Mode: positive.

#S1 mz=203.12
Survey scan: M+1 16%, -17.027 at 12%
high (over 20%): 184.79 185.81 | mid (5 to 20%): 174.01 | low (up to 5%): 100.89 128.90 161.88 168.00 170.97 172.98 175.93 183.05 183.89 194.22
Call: Tentative composition C12H15N2O+. The call may need more than this one scan. Eluted at 231 s. CE 35.

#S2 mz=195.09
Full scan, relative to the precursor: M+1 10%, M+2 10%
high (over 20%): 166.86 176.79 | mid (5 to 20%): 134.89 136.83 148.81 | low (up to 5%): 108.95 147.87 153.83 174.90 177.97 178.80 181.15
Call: Tentative composition C8H11N4O2+. The call may need more than this one scan. Eluted at 352 s. CE 35.

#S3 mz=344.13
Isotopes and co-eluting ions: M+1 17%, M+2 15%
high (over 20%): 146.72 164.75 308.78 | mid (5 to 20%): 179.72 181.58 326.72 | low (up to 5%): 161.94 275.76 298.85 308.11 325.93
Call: Tentative composition C15H22NO8+. The call may need more than this one scan. Eluted at 486 s. CE 35.

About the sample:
Organism listed for the study: Solanum lycopersicum
Instrument: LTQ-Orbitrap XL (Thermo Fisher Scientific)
This injection: ecotype: Micro-Tom; tissue: fruit; cultivar: Micro-Tom
Title: Comparison of tomato fruit metabolites among fruit maturation
Repository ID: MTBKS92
